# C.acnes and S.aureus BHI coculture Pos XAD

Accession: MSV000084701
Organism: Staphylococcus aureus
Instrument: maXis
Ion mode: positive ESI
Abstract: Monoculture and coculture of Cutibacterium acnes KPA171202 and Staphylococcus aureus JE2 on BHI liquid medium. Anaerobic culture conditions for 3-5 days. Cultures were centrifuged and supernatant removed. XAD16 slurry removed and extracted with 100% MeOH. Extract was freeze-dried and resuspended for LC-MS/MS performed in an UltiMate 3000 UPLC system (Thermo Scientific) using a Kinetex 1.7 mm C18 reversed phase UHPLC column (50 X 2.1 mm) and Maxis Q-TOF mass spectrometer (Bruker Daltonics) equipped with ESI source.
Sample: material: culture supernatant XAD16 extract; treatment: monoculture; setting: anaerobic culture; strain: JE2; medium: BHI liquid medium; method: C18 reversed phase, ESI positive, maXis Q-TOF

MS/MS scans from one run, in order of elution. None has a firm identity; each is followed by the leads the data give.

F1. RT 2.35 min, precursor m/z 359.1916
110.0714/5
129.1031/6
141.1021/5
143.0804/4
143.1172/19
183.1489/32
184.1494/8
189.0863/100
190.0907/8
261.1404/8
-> Formula candidates: C15H27N4O6+, score 0.12. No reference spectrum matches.

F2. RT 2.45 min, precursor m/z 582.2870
127.0863/11 C6H11N2O+
187.1075/40 C8H15N2O3+
226.1177/16 C10H16N3O3+
244.1292/14
268.1274/21 C12H18N3O4+
357.1773/53
396.1892/16 C22H26N3O4+ (loss of C3H14N4O5)
454.2291/100
455.2300/19
582.2842/14 precursor
-> C25H40N7O9+; most likely C25H39N7O9 as [M+H]+. No structure assigned.
Possible structures for C25H39N7O9 [M+H]+ (probability): CC(N)C(=O)NCC(=O)N1CCCC1C(=O)N1CC(O)CC1C(=O)NCC(=O)N1CCCC1C(=O)NC(C)C(=O)O (in silico), p=16%; none of these, p=84%

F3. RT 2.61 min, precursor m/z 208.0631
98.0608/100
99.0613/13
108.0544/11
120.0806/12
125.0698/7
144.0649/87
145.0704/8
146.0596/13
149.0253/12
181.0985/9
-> Tentative composition C7H14NO4S+. A better scan would help confirm this.

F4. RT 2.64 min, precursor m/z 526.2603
110.0708/73 C5H8N3+
187.0710/16
209.1019/15
227.1132/100 C9H15N4O3+
228.1197/12 C7H14N7O2+
341.2160/17
391.2043/8
437.2116/12 C19H29N6O6+ (loss of C3H7NO2)
508.2571/11
526.2623/22 precursor
-> [M+H]+ of C22H35N7O8; a weak lead is CC(C)CC(NC(=O)CNC(=O)C(N)CCC(=O)O)C(=O)NC(Cc1cnc[nH]1)C(=O)NC(C)C(=O)O or something close to it. Class: Polypeptides.
Possible structures for C22H35N7O8 [M+H]+ (probability): CC(C)CC(NC(=O)CNC(=O)C(N)CCC(=O)O)C(=O)NC(Cc1cnc[nH]1)C(=O)NC(C)C(=O)O, p=24%; CCC(C)C(NC(=O)CNC(=O)C(N)CCC(=O)O)C(=O)NC(Cc1cnc[nH]1)C(=O)NC(C)C(=O)O (in silico), p=3%; none of these, p=73%

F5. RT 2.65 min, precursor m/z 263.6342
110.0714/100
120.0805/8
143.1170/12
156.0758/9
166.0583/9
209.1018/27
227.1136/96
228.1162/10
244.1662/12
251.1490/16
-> Formula: undetermined. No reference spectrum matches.

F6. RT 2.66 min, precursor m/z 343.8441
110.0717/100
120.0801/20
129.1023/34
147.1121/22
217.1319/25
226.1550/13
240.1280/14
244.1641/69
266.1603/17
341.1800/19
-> Fragments with one fitting formula: 129.1023 C6H13N2O+, 120.0801 C8H10N+. Commonly read as 120.0801 (phenylalanine immonium), though other structures fit. Formula: undetermined. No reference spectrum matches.

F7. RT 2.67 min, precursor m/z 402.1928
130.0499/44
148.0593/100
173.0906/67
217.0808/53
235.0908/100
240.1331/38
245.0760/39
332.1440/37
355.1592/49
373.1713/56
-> Fragments with one fitting formula: 173.0906 C7H13N2O3+, 130.0499 C5H8NO3+. Formula: undetermined. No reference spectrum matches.

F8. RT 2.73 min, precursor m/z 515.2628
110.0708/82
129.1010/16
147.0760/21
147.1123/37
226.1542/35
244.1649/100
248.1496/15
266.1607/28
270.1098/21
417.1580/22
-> Fragments with one fitting formula: 147.1123 C6H15N2O2+, 147.0760 C5H11N2O3+, 110.0708 C5H8N3+. Commonly read as 110.0708 (histidine immonium), though other structures fit. Formula: undetermined. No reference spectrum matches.

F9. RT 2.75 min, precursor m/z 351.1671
102.0571/7
120.0804/100 C8H10N+
121.0843/6
127.0862/4
130.0497/54 C5H8NO3+
147.0737/10
158.0943/4
175.1194/4
177.1031/29
221.1266/6 C12H17N2O2+ (loss of C4H6N2O3)
-> [M+H]+ of C16H22N4O5; a weak lead is Gly-Phe-Gln, NCC(=O)NC(Cc1ccccc1)C(=O)NC(CCC(N)=O)C(=O)O or something close to it.
Possible structures for C16H22N4O5 [M+H]+ (probability): Gly-Phe-Gln, NCC(=O)NC(Cc1ccccc1)C(=O)NC(CCC(N)=O)C(=O)O, p=67%; none of these, p=33%

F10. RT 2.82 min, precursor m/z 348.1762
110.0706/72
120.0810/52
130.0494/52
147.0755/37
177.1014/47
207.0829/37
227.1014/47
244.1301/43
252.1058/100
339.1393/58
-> Fragments with one fitting formula: 147.0755 C5H11N2O3+, 130.0494 C5H8NO3+, 120.0810 C8H10N+, 110.0706 C5H8N3+. Commonly read as 120.0810 (phenylalanine immonium), 110.0706 (histidine immonium), though other structures fit. Formula: undetermined. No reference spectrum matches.

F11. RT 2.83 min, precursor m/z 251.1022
98.0966/6 C6H12N+ (loss of C6H3NO4)
107.0497/44 C7H7O+ (loss of C5H8N2O3)
110.0692/10
119.0474/8
135.0684/9
136.0751/100 C8H10NO+ (loss of C4H5NO3)
160.0766/15
183.1492/7
184.9569/12
192.0518/14 C9H8N2O3+•
-> C12H15N2O4+; most likely C12H14N2O4 as [M+H]+. No structure assigned. Class: Carboxylic acids and derivatives.
Possible structures (probability): Cyclo-(D-seryl-tyrosyl), O=C1NC(Cc2ccc(O)cc2)C(=O)NC1CO as [M+H]+, p=38%; Tyrosyl-Serine, NC(Cc1ccc(O)cc1)C(=O)NC(CO)C(=O)O as [M+H-H2O]+, p=4%; none of these, p=58%

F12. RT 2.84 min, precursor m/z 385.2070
110.0726/10
127.0856/22 C6H11N2O+
143.0793/23
155.0812/23 C7H11N2O2+
171.0780/14 C10H9N3+•
211.1514/8
215.1396/100 C13H17N3+•
216.1433/12
272.1610/27
385.2120/9
-> Tentative composition C17H29N4O6+.

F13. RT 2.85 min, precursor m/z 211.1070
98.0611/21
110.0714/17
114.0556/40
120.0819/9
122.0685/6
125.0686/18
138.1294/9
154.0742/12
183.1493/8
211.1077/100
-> Tentative composition C10H15N2O3+. A better scan would help confirm this.

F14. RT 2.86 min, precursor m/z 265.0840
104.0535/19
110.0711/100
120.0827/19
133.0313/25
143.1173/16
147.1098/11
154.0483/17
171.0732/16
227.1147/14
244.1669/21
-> Fragments with one fitting formula: 143.1173 C7H15N2O+. Formula: undetermined. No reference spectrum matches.

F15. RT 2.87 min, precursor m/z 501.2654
145.0943/17
173.0918/21 C7H13N2O3+
185.0901/29 C6H11N5O2+•
187.1067/100 C8H15N2O3+
188.1018/39 C7H14N3O3+
198.0861/84 C8H12N3O3+
212.1039/14
216.0964/42 C8H14N3O4+
297.1516/20
501.2678/14 precursor
-> Tentative composition C21H37N6O8+.
